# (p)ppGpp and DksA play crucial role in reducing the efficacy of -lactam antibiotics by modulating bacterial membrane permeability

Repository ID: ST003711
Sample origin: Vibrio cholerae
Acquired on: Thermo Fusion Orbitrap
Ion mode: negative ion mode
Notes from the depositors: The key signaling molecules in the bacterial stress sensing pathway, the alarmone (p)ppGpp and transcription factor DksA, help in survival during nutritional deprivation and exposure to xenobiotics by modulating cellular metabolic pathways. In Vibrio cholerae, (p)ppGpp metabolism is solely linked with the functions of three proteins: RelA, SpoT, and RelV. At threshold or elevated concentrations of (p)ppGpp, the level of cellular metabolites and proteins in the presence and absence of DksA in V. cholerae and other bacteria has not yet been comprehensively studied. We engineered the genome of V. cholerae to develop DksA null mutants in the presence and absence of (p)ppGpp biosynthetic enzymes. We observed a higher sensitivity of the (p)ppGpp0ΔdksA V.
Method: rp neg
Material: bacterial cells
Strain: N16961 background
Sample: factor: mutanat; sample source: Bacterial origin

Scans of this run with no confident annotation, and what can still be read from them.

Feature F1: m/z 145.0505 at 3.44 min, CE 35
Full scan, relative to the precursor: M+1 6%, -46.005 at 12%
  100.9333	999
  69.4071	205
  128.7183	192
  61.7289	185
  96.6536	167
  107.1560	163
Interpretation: Composition C6H9O4-; not identified further. A better scan would help confirm this. Some main peaks are unassigned, so the spectrum may be mixed.

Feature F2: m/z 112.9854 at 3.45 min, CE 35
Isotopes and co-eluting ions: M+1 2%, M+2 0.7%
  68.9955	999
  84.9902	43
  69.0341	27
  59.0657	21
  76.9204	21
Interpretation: [M-H]- of C2HF3O2, probably Trifluoroacetic acid, O=C(O)C(F)(F)F.
Chance of each structure for C2HF3O2 [M-H]-: Trifluoroacetic acid, O=C(O)C(F)(F)F: 81% | none of these: 19%
Annotated peaks: m/z 68.9955 CF3- (loss of CO2) | m/z 84.9902 CF3O- (loss of CO)

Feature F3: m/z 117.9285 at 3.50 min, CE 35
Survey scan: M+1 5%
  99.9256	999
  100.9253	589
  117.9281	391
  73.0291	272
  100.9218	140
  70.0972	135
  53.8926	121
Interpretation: Likely inorganic or metal-containing ion.

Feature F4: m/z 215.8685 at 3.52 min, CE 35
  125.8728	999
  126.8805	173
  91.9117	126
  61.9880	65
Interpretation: Likely inorganic or metal-containing ion.

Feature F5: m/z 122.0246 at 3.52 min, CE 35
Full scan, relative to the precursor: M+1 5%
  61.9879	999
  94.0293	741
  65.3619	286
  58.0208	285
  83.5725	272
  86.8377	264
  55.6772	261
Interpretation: Ion formula probably C6H4NO2-. A better scan would help confirm this. Some main peaks are unassigned, so the spectrum may be mixed.

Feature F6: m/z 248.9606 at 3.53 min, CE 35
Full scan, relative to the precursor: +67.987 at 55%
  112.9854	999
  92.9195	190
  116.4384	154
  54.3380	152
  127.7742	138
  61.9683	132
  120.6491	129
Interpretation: Likely inorganic or metal-containing ion. A better scan would help confirm this.

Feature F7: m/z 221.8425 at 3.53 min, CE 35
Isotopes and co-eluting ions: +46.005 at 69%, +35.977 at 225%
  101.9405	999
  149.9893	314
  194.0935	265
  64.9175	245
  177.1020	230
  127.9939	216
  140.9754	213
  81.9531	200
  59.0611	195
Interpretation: Likely inorganic or metal-containing ion. A better scan would help confirm this.

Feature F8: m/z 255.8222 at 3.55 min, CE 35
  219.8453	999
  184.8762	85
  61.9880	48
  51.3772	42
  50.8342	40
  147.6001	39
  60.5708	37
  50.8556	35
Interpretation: Likely inorganic or metal-containing ion. A better scan would help confirm this.

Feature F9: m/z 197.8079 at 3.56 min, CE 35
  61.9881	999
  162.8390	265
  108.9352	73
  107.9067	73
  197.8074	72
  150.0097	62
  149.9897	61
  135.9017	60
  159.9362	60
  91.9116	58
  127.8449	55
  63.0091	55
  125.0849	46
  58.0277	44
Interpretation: Likely inorganic or metal-containing ion. The spectrum may be mixed.

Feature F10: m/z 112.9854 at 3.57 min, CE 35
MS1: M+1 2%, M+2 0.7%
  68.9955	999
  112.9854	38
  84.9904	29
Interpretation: [M-H]- of C2HF3O2, probably Trifluoroacetic acid, O=C(O)C(F)(F)F. Class: Carboxylic acids and derivatives.
Chance of each structure for C2HF3O2 [M-H]-: Trifluoroacetic acid, O=C(O)C(F)(F)F: 81% | none of these: 19%
Annotated peaks: m/z 68.9955 CF3- (loss of CO2) | m/z 112.9854 precursor

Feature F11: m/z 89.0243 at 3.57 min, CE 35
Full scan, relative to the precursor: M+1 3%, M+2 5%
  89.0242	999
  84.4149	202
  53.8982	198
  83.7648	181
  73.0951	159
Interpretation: Ion formula probably C3H5O3-. May be an in-source fragment.

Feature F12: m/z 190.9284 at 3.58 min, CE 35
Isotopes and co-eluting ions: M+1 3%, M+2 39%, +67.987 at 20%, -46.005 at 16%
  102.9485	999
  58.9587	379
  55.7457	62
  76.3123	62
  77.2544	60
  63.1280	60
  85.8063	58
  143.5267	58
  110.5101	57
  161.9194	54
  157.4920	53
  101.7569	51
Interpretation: Likely inorganic or metal-containing ion. A better scan would help confirm this.

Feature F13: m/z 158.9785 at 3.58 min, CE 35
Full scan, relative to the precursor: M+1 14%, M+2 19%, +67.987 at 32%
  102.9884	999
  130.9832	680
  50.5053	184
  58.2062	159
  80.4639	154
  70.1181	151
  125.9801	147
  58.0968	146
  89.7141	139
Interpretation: Probably not a sample metabolite as such: magnesium adduct ion, MgC3H3O6-. A better scan would help confirm this.

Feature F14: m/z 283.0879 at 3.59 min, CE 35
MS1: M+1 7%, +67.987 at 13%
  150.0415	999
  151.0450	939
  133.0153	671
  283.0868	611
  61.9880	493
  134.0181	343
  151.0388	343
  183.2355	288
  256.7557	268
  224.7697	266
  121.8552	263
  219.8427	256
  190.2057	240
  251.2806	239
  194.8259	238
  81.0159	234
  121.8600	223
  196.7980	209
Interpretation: Composition C10H12N5O5-; not identified further. What was isolated is the M+1 isotope of that ion.

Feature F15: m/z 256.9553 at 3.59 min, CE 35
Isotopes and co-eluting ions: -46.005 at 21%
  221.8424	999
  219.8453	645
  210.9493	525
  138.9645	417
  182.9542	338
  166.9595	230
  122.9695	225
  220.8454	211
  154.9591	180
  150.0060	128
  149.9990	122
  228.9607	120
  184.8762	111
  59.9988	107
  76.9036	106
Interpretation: Likely inorganic or metal-containing ion.
